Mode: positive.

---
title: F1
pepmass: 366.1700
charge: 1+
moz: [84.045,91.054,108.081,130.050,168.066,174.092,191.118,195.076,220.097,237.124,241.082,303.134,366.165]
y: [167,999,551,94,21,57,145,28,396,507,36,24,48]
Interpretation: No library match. Tentative formulas, best first: C14H28N3O6S+ 0.25. Small ions: 130.050 C5H8NO3+, 108.081 C7H10N+, 91.054 C7H7+, 84.045 C4H6NO+. Possible markers: 91.054 (benzyl or tropylium), 84.045 (glutamate or glutamine fragment). tR 1.6 min.

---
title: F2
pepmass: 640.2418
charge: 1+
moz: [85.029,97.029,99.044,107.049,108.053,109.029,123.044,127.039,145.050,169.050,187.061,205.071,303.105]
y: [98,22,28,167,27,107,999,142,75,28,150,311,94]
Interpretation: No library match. Formula: undetermined. Small ions: 127.039 C6H7O3+, 123.044 C7H7O2+, 109.029 C6H5O2+, 107.049 C7H7O+, 85.029 C4H5O2+. tR 2.1 min.

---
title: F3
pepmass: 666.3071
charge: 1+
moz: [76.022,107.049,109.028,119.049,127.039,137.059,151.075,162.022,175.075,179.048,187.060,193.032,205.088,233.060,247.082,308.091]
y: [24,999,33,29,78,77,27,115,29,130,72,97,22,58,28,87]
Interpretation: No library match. Tentative formulas, best first: C32H48N3O10S+ 0.11. Small ions: 127.039 C6H7O3+, 107.049 C7H7O+. tR 2.3 min.

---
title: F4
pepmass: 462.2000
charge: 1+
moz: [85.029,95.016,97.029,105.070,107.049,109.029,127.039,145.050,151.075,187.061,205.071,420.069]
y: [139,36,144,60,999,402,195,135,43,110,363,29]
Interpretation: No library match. Tentative formulas, best first: C19H33N3O8P+ 0.10. Small ions: 145.050 C6H9O4+, 127.039 C6H7O3+, 109.029 C6H5O2+, 107.049 C7H7O+, 105.070 C8H9+, 97.029 C5H5O2+, 85.029 C4H5O2+. tR 2.3 min.

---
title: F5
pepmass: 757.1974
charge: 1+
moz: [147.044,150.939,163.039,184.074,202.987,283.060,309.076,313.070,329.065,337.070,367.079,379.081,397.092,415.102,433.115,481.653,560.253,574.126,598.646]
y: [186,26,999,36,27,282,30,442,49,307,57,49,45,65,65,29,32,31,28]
assignment: ["C9H7O2+",null,"C9H7O3+",null,null,"C16H11O5+",null,"C17H13O6+","C17H13O7+","C19H13O6+",null,"C21H15O7+","C21H17O8+","C21H19O9+","C21H21O10+",null,null,null,null]
Interpretation: Tentatively O=C(C=Cc1ccc(O)c(O)c1)OCC1OC(OC2C(c3c(O)cc4oc(-c5ccc(O)cc5)cc(=O)c4c3O)OC(CO)C(O)C2O)C(O)C(O)C1O or a related isomer (C36H36O18, [M+H]+). Likely class: Flavonoids. Estimated probability 0.52. tR 2.5 min.
Ranked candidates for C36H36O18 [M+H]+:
  0.23 O=C(C=Cc1ccc(O)c(O)c1)OCC1OC(OC2C(c3c(O)cc4oc(-c5ccc(O)cc5)cc(=O)c4c3O)OC(CO)C(O)C2O)C(O)C(O)C1O
  0.08 Isovitexin 7-O-(6'''-caffeoyl)-glucopyranoside, O=C(C=Cc1ccc(O)c(O)c1)OCC1OC(Oc2cc3oc(-c4ccc(O)cc4)cc(=O)c3c(O)c2C2OC(CO)C(O)C(O)C2O)C(O)C(O)C1O
  0.69 not listed

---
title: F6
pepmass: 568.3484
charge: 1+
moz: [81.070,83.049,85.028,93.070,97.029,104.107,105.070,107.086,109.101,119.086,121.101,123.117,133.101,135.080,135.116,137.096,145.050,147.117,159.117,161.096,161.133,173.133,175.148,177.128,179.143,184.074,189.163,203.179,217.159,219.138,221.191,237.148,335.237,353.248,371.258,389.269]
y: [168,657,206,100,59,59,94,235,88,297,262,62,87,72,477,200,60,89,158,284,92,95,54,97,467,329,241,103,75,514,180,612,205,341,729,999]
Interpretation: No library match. Tentative formulas, best first: C30H50NO9+ 0.80. Assuming C30H50NO9+: main product ions: 389.269 C24H37O4+, 371.258 C24H35O3+, 237.148 C14H21O3+, 221.191 C15H25O+, 219.138 C14H19O2+, 217.159 C15H21O+, 203.179 C15H23+, 189.163 C14H21+, 179.143 C12H19O+, 177.128 C12H17O+, 175.148 C13H19+, 173.133 C13H17+, 161.133 C12H17+, 161.096 C11H13O+, 159.117 C12H15+, 147.117 C11H15+, 145.050 C6H9O4+, 137.096 C9H13O+, 135.116 C10H15+, 135.080 C9H11O+, 133.101 C10H13+, 123.117 C9H15+, 121.101 C9H13+, 119.086 C9H11+, 109.101 C8H13+, 107.086 C8H11+, 105.070 C8H9+, 104.107 C5H14NO+, 97.029 C5H5O2+, 93.070 C7H9+, 85.028 C4H5O2+, 83.049 C5H7O+, 81.070 C6H9+. tR 2.7 min.

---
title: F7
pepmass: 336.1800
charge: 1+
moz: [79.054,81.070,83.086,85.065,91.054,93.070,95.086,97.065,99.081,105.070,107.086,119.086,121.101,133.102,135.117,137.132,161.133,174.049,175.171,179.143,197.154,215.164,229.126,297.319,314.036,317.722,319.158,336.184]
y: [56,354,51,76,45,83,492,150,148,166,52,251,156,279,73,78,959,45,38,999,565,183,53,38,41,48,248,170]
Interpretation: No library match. Tentative formulas, best first: C18H26NO5+ 0.41. Small ions: 161.133 C12H17+, 137.132 C10H17+, 135.117 C10H15+, 133.102 C10H13+, 121.101 C9H13+, 119.086 C9H11+, 107.086 C8H11+, 105.070 C8H9+, 99.081 C6H11O+, 97.065 C6H9O+, 95.086 C7H11+, 93.070 C7H9+, 85.065 C5H9O+, 83.086 C6H11+, 81.070 C6H9+, 79.054 C6H7+. tR 2.7 min.

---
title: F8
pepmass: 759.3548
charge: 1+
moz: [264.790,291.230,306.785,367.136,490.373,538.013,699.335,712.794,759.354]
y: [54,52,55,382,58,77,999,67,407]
assignment: [null,"C17H32NaO2+",null,"C16H24NaO8+",null,null,"C36H52NaO12+ (loss of C2H4O2)",null,"C38H56NaO14+ precursor"]
Interpretation: Tentative composition C38H56NaO14+. A better scan would help confirm this. Estimated probability 0.77. tR 2.8 min.

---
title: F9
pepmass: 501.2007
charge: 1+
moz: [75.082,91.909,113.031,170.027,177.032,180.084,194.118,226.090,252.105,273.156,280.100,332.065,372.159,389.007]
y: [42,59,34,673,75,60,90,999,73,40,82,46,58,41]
assignment: [null,null,null,"C7H8NO2S+",null,"C10H14NS+","C11H16NO2+","C11H16NO2S+","C13H18NO2S+","C11H21N4O4+","C14H18NO3S+",null,"C16H26N3O5S+",null]
Interpretation: C21H33N4O8S+; most likely C21H32N4O8S as [M+H]+. No structure assigned. Estimated probability 0.87. tR 2.8 min.

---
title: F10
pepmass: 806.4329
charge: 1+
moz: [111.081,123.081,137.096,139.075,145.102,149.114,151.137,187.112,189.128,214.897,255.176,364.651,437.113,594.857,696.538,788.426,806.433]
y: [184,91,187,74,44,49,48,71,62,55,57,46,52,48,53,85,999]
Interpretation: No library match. Formula: undetermined. Small ions: 145.102 C11H13+, 137.096 C9H13O+, 123.081 C8H11O+, 111.081 C7H11O+. tR 3.0 min.

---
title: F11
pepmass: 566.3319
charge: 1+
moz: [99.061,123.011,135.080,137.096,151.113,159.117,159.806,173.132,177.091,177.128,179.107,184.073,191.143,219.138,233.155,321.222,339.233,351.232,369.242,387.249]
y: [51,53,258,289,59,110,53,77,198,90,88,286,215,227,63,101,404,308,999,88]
assignment: [null,null,"C9H11O+","C9H13O+","C10H15O+","C12H15+",null,"C13H17+","C11H13O2+","C12H17O+","C11H15O2+","C9H12O4+•","C13H19O+","C14H19O2+",null,null,"C23H31O2+",null,"C24H33O3+",null]
Interpretation: C30H48NO9+; most likely C30H44O9 as [M+NH4]+. No structure assigned. Estimated probability 0.85. tR 3.5 min.

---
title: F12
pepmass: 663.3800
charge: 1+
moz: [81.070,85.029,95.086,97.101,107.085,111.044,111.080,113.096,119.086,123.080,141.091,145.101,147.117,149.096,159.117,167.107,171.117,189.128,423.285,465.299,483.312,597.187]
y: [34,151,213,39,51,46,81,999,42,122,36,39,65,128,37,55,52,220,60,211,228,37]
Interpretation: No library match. Tentative formulas, best first: C42H51N2O5+ 0.15. Small ions: 171.117 C13H15+, 167.107 C10H15O2+, 149.096 C10H13O+, 147.117 C11H15+, 123.080 C8H11O+, 113.096 C7H13O+, 111.080 C7H11O+, 107.085 C8H11+, 95.086 C7H11+, 85.029 C4H5O2+. tR 3.8 min.

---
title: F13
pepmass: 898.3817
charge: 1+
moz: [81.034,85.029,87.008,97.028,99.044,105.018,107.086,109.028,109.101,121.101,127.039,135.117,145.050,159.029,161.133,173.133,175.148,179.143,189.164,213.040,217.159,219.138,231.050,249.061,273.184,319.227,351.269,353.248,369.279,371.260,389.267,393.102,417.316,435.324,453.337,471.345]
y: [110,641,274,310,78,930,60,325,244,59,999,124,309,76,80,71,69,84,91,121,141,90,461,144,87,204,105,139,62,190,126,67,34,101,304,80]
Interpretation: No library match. Formula: undetermined. Small ions: 173.133 C13H17+, 161.133 C12H17+, 159.029 C6H7O5+, 145.050 C6H9O4+, 135.117 C10H15+, 127.039 C6H7O3+, 121.101 C9H13+, 109.101 C8H13+, 109.028 C6H5O2+, 107.086 C8H11+, 105.018 C3H5O4+, 99.044 C5H7O2+, 97.028 C5H5O2+, 87.008 C3H3O3+, 85.029 C4H5O2+, 81.034 C5H5O+. tR 3.8 min.

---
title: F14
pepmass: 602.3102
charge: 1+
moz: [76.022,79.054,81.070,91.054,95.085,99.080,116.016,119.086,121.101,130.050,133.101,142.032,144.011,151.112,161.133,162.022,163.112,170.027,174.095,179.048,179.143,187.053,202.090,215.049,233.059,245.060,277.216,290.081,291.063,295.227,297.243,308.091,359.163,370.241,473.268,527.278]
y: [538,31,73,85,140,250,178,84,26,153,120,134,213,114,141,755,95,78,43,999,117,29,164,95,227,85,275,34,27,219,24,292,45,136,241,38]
assignment: ["C2H6NS+",null,"C6H9+","C7H7+","C7H11+","C6H11O+","C4H6NOS+","C9H11+",null,"C5H8NO3+","C10H13+","C6H8NOS+","C5H6NO2S+","C10H15O+","C12H17+","C5H8NO3S+","C11H15O+","C7H8NO2S+","C8H16NOS+",null,"C12H19O+",null,"C9H16NO2S+",null,null,null,"C18H29O2+",null,null,"C18H31O3+",null,"C10H18N3O6S+","C16H27N2O5S+","C20H36NO3S+","C23H41N2O6S+",null]
Interpretation: C28H48N3O9S+; most likely C28H47N3O9S as [M+H]+. No structure assigned. Estimated probability 0.74. tR 3.9 min.
Ranked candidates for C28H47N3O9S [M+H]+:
  0.06 CCCCCC(=O)CC(C=CCCCCCCCC(=O)O)SCC(NC(=O)CCC(N)C(=O)O)C(=O)NCC(=O)O (in silico)
  0.06 CCCCCC=CC(CC(=O)CCCCCCCC(=O)O)SCC(NC(=O)CCC(N)C(=O)O)C(=O)NCC(=O)O (in silico)
  0.88 not listed

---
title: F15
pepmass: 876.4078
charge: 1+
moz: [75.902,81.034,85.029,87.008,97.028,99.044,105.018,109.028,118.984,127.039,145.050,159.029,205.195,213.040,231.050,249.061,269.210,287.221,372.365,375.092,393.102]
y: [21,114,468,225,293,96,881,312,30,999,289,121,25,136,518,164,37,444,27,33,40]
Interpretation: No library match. Formula: undetermined. Small ions: 159.029 C6H7O5+, 145.050 C6H9O4+, 127.039 C6H7O3+, 109.028 C6H5O2+, 105.018 C3H5O4+, 99.044 C5H7O2+, 97.028 C5H5O2+, 87.008 C3H3O3+, 85.029 C4H5O2+, 81.034 C5H5O+. tR 3.9 min.

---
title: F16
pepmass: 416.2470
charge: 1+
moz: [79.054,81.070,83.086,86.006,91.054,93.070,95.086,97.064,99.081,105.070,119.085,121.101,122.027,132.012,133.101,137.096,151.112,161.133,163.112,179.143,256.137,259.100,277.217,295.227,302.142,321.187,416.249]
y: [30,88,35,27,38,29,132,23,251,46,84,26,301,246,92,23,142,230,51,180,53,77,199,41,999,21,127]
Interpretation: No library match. Tentative formulas, best first: C21H38NO5S+ 0.88. Top candidate: [M+H]+ of C21H37NO5S. Assuming C21H38NO5S+: assigned ions: 302.142 C14H24NO4S+, 295.227 C18H31O3+, 277.217 C18H29O2+, 259.100 C12H19O4S+, 256.137 C13H22NO2S+, 179.143 C12H19O+, 163.112 C11H15O+, 161.133 C12H17+, 151.112 C10H15O+, 133.101 C10H13+, 132.012 C4H6NO2S+, 122.027 C3H8NO2S+, 119.085 C9H11+, 105.070 C8H9+, 99.081 C6H11O+, 95.086 C7H11+, 81.070 C6H9+. tR 3.9 min.

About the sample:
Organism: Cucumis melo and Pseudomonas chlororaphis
Mass spectrometer: Q Exactive
Preparation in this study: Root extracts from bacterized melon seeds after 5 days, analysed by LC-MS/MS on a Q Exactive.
Treatment: Pseudomonas chlororaphis 1606
Material: seed root
Setting: root position: inicio
Time: 5 days
Title: Bacterized roots 3
